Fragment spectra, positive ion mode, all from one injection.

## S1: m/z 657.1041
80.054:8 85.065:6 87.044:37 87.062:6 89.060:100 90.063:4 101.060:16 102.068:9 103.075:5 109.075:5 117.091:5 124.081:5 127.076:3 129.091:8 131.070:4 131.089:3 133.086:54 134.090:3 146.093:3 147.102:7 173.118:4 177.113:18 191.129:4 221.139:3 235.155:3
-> Formula candidates: C37H21O12+, score 0.22. Fragments with one fitting formula: 147.102 C7H15O3+, 129.091 C7H13O2+, 101.060 C5H9O2+, 89.060 C4H9O2+, 87.044 C4H7O2+, 85.065 C5H9O+. Retention time: 8.6 min.

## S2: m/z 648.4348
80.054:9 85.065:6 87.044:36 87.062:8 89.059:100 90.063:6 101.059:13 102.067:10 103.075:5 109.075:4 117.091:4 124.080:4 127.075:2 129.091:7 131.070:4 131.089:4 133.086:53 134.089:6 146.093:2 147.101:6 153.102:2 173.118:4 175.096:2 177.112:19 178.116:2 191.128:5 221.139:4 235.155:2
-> Best ion formula, uncertain: C33H62NO11+. This spectrum alone may not be enough to confirm it. Estimated probability 0.55. Retention time: 8.7 min.
Annotated peaks: 85.065 C5H9O+; 87.044 C4H7O2+; 89.059 C4H9O2+; 101.059 C5H9O2+; 103.075 C5H11O2+; 117.091 C6H13O2+; 129.091 C7H13O2+; 147.101 C7H15O3+; 177.112 C8H17O4+; 191.128 C9H19O4+

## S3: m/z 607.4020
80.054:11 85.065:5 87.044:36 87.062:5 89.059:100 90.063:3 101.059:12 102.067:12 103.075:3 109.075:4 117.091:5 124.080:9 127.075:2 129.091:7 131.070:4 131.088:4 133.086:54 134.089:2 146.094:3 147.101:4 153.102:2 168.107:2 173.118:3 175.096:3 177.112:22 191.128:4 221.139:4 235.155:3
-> Fragments with one fitting formula: 129.091 C7H13O2+, 117.091 C6H13O2+, 89.059 C4H9O2+, 87.044 C4H7O2+. Retention time: 8.5 min.

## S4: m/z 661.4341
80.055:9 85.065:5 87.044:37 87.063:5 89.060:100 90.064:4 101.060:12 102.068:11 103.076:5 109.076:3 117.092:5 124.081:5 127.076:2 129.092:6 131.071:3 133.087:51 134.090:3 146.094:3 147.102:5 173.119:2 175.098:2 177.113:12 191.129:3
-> Fragments with one fitting formula: 129.092 C7H13O2+, 103.076 C5H11O2+, 101.060 C5H9O2+, 89.060 C4H9O2+, 87.044 C4H7O2+. Retention time: 8.5 min.

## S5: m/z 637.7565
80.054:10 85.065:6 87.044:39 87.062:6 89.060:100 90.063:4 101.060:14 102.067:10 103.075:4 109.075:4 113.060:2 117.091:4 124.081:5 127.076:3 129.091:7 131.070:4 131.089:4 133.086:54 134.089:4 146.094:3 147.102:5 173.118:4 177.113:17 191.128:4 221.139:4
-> Fragments with one fitting formula: 147.102 C7H15O3+, 129.091 C7H13O2+, 101.060 C5H9O2+, 89.060 C4H9O2+, 87.044 C4H7O2+, 85.065 C5H9O+. Retention time: 8.5 min.

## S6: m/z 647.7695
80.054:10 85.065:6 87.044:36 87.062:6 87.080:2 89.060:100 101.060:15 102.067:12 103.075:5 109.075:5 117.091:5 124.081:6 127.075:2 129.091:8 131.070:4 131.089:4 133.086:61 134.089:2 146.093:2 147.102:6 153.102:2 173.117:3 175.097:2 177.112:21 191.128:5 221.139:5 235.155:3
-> Fragments with one fitting formula: 147.102 C7H15O3+, 129.091 C7H13O2+, 103.075 C5H11O2+, 101.060 C5H9O2+, 89.060 C4H9O2+, 87.044 C4H7O2+, 85.065 C5H9O+. Retention time: 8.7 min.

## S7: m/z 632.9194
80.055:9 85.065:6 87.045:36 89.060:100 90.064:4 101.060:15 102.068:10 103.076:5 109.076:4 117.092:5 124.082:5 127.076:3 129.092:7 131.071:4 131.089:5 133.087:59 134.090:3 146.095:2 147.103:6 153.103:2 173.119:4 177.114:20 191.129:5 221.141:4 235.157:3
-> Fragments with one fitting formula: 101.060 C5H9O2+, 89.060 C4H9O2+, 87.045 C4H7O2+, 85.065 C5H9O+. Retention time: 8.7 min.

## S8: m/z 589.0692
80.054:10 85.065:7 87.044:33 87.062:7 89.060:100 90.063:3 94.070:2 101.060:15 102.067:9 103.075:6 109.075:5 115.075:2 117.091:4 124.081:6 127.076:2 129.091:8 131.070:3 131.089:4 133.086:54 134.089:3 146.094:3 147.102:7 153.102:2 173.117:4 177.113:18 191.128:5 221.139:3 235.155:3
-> Formula candidates: C22H21O19+, score 0.77; C23H25O14S2+, score 0.10. The first would be C22H20O19 as [M+H]+. Under C22H21O19+: fragment formulas: 129.091 C7H13O2+, 103.075 C5H11O2+, 101.060 C5H9O2+, 89.060 C4H9O2+, 87.044 C4H7O2+, 85.065 C5H9O+. Retention time: 8.7 min.

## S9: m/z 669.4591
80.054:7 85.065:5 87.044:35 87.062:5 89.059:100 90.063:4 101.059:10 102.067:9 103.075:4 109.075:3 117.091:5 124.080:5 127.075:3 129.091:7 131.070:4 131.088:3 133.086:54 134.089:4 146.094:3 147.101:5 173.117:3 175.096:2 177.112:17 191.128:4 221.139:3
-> Formula candidates: C37H65O10+, score 0.75. The first would be C37H64O10 as [M+H]+. Under C37H65O10+: fragment formulas: 191.128 C9H19O4+, 147.101 C7H15O3+, 131.070 C6H11O3+, 129.091 C7H13O2+, 117.091 C6H13O2+, 103.075 C5H11O2+, 101.059 C5H9O2+, 87.044 C4H7O2+, 85.065 C5H9O+. Retention time: 8.5 min.

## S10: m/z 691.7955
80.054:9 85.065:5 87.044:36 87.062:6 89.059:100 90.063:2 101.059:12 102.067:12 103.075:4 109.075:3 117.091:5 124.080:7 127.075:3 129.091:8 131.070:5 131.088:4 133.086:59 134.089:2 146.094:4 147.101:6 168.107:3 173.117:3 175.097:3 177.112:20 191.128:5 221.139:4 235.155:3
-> Fragments with one fitting formula: 147.101 C7H15O3+, 129.091 C7H13O2+, 117.091 C6H13O2+, 89.059 C4H9O2+, 87.044 C4H7O2+. Retention time: 8.7 min.

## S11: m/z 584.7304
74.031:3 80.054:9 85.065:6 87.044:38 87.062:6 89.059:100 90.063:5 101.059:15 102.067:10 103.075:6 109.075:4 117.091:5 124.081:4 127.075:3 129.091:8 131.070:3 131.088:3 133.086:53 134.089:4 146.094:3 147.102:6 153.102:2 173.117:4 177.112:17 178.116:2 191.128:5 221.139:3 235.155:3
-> Fragments with one fitting formula: 147.102 C7H15O3+, 129.091 C7H13O2+, 117.091 C6H13O2+, 89.059 C4H9O2+, 87.044 C4H7O2+. Retention time: 8.5 min.

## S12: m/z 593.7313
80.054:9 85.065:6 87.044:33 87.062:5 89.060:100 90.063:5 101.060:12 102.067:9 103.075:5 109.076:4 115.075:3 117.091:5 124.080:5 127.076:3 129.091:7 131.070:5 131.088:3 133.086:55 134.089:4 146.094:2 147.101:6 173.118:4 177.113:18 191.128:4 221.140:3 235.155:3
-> Fragments with one fitting formula: 147.101 C7H15O3+, 129.091 C7H13O2+, 101.060 C5H9O2+, 89.060 C4H9O2+, 87.044 C4H7O2+, 85.065 C5H9O+. Retention time: 8.5 min.

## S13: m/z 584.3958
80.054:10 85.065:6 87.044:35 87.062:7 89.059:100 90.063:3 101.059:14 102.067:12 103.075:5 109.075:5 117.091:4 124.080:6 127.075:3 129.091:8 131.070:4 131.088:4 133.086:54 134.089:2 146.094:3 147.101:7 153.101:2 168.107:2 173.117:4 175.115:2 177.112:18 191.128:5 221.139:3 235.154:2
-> Fragments with one fitting formula: 147.101 C7H15O3+, 129.091 C7H13O2+, 89.059 C4H9O2+, 87.044 C4H7O2+. Retention time: 8.5 min.

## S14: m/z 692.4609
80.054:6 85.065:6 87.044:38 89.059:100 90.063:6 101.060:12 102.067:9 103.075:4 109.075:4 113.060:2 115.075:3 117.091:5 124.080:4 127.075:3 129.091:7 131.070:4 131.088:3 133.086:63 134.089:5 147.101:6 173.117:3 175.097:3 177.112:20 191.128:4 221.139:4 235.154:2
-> Best ion formula, uncertain: C35H66NO12+. This spectrum alone may not be enough to confirm it. Estimated probability 0.57. Retention time: 8.7 min.
Possible structures for C35H62O12 [M+NH4]+ (probability): CCCCCCCCc1ccc(OCCOCCOCCOCCOCCOCCOCCOCCOCCOCCC(=O)O)cc1, p=10%; CCCCCCCCc1ccc(OCCOCCOCCOCCOCCOCCOCCOCCOCCOCC(=O)OC)cc1, p=3%; something else, p=87%
Annotated peaks: 85.065 C5H9O+; 87.044 C4H7O2+; 89.059 C4H9O2+; 101.060 C5H9O2+; 117.091 C6H13O2+; 129.091 C7H13O2+; 131.070 C6H11O3+; 147.101 C7H15O3+; 177.112 C8H17O4+; 221.139 C10H21O5+

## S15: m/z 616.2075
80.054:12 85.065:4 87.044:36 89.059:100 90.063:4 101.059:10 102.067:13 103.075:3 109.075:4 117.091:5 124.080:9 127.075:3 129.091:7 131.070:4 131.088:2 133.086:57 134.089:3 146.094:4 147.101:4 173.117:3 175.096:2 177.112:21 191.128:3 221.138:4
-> Formula candidates: C23H38NO18+, score 0.23; C21H39NNaO18+, score 0.08. Fragments with one fitting formula: 129.091 C7H13O2+, 89.059 C4H9O2+, 87.044 C4H7O2+. Retention time: 8.5 min.

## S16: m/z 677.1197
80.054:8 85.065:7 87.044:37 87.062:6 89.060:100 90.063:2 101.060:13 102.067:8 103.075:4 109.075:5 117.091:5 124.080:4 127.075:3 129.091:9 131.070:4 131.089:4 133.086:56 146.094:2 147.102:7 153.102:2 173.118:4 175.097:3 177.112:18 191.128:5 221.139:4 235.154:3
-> Formula candidates: C26H29O21+, score 0.75. The first would be C26H28O21 as [M+H]+. Under C26H29O21+: fragment formulas: 191.128 C9H19O4+, 177.112 C8H17O4+, 147.102 C7H15O3+, 131.070 C6H11O3+, 129.091 C7H13O2+, 117.091 C6H13O2+, 103.075 C5H11O2+, 101.060 C5H9O2+, 89.060 C4H9O2+, 87.044 C4H7O2+, 85.065 C5H9O+. Retention time: 8.6 min.

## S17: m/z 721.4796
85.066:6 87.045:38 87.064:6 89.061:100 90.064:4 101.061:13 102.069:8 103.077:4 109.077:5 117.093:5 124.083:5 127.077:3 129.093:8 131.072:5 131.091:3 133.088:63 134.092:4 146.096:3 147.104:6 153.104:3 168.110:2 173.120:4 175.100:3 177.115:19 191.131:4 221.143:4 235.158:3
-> Best ion formula, uncertain: C39H71NaO8P+. This ion alone may not settle the call. Retention time: 8.6 min.

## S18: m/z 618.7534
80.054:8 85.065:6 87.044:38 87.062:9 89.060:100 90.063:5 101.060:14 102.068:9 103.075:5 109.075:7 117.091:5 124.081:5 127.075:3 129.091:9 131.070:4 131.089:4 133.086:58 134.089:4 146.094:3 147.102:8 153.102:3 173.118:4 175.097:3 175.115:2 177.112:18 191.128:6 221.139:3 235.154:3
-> Fragments with one fitting formula: 147.102 C7H15O3+, 129.091 C7H13O2+, 109.075 C6H9N2+, 103.075 C5H11O2+, 101.060 C5H9O2+, 89.060 C4H9O2+, 87.044 C4H7O2+, 85.065 C5H9O+. Retention time: 8.6 min.

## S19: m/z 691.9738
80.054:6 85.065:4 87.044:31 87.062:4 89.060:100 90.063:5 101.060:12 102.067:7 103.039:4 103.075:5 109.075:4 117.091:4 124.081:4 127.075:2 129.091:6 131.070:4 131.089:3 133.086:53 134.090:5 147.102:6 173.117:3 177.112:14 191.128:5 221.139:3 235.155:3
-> Fragments with one fitting formula: 147.102 C7H15O3+, 129.091 C7H13O2+, 103.075 C5H11O2+, 101.060 C5H9O2+, 89.060 C4H9O2+, 87.044 C4H7O2+. Retention time: 8.5 min.

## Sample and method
Source: Escherichia coli
Acquired on: Orbitrap ID-X
Sample: extract: XAD resin; method: Orbitrap ID-X LC-MS/MS
Data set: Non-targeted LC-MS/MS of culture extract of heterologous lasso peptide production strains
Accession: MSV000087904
